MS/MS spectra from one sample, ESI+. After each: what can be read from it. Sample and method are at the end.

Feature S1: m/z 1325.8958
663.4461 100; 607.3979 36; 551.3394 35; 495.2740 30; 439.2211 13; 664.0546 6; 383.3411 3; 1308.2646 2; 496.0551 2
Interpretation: Ion formula probably C84H127O8P2+. This ion alone may not settle the call. Some main peaks are unassigned, so the spectrum may be mixed. Eluted at 21.6 min.

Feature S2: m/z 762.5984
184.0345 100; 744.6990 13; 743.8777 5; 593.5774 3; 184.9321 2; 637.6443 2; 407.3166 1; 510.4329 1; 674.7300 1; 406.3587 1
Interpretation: Ion formula probably C42H85NO8P+. Eluted at 21.9 min.

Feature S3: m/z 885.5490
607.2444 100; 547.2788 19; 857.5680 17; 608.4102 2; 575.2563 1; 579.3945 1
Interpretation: C55H73N4O6+; most likely C55H72N4O6 as [M+H]+. No structure assigned. Some main peaks are unassigned, so the spectrum may be mixed. Eluted at 22.1 min.

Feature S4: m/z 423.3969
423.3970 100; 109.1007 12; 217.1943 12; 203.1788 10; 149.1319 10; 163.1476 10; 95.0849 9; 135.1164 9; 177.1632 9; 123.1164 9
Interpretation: Ion formula probably C31H51+. Confidence 0.81. Eluted at 22.1 min.

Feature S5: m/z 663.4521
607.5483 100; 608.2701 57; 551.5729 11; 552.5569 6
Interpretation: Ion formula probably C42H64O4P+. A better scan would help confirm this. Some main peaks are unassigned, so the spectrum may be mixed. Eluted at 22.1 min.

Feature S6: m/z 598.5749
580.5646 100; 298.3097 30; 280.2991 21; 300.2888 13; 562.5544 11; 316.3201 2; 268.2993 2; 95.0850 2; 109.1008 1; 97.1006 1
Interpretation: Precursor loses H2O to 580.5646, 2 H2O to 562.5544. A weak lead: Cer 37:0;O3, C37H75NO4, [M+H]+. Confidence 0.60. Eluted at 21.9 min.

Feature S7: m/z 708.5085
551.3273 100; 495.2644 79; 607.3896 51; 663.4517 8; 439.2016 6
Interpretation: Formula candidates: C44H71NO4P+ (score 0.13, explains 100%). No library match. Eluted at 21.6 min.

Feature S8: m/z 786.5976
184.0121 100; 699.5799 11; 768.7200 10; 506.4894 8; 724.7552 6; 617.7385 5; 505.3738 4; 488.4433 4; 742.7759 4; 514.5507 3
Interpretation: Ion formula probably C44H85NO8P+. Likely class: Glycerophospholipids. Confidence 0.70. Eluted at 21.7 min.

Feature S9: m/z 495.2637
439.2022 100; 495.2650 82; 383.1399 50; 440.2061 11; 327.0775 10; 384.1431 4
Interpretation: Precursor loses C4H8 to 439.2022. Tentatively tris(4-tert-butylphenyl) phosphate, CC(C)(C)c1ccc(OP(=O)(Oc2ccc(C(C)(C)C)cc2)Oc2ccc(C(C)(C)C)cc2)cc1 (C30H39O4P, [M+H]+). Confidence 0.54. Eluted at 21.6 min.
Chance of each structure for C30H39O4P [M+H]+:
- tris(4-tert-butylphenyl) phosphate, CC(C)(C)c1ccc(OP(=O)(Oc2ccc(C(C)(C)C)cc2)Oc2ccc(C(C)(C)C)cc2)cc1: 54%
- Tris(tert-butylphenyl) phosphate, CC(C)(C)c1ccccc1OP(=O)(Oc1ccccc1C(C)(C)C)Oc1ccccc1C(C)(C)C: 9%
- tris[4-(2-methylpropyl)phenyl] phosphate, CC(C)Cc1ccc(OP(=O)(Oc2ccc(CC(C)C)cc2)Oc2ccc(CC(C)C)cc2)cc1: 6%
- none of these: 31%

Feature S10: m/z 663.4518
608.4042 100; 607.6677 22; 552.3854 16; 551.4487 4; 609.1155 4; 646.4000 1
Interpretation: Ion formula C42H64O4P+; adduct and structure open. A better scan would help confirm this. Eluted at 21.7 min.

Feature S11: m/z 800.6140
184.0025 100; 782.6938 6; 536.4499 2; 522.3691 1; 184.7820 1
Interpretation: Ion formula probably C45H87NO8P+. A better scan would help confirm this. Confidence 0.78. Eluted at 21.8 min.

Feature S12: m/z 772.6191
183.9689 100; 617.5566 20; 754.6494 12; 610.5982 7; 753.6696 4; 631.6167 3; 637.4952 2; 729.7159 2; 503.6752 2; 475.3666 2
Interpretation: Ion formula probably C44H87NO7P+. A better scan would help confirm this. Some main peaks are unassigned, so the spectrum may be mixed. Eluted at 22.1 min.

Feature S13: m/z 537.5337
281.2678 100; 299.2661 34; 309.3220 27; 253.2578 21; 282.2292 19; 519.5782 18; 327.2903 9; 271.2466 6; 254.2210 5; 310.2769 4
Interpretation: Ion formula C34H69N2O2+; adduct and structure open. A better scan would help confirm this. Some main peaks are unassigned, so the spectrum may be mixed. Eluted at 21.9 min.

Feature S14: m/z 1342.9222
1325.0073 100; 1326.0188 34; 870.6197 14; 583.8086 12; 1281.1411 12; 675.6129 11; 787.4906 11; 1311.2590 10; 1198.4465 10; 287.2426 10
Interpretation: Ion formula C84H130NO8P2+; adduct and structure open. This ion alone may not settle the call. Some main peaks are unassigned, so the spectrum may be mixed. Eluted at 21.8 min.

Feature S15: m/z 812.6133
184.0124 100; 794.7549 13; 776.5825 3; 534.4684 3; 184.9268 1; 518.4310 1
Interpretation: Ion formula probably C46H87NO8P+. Confidence 0.61. Eluted at 21.8 min.

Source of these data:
Source given for the study: soil microbial community
Acquired on: LTQ Orbitrap Velos Pro
Material: arid grassland soil
Method: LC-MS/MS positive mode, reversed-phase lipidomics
Treatment: dry soil, no rewetting
Time: 0 min after wet-up
Data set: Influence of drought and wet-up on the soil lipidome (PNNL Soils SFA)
Keywords: soil lipidomics, drought, wet-up
Repository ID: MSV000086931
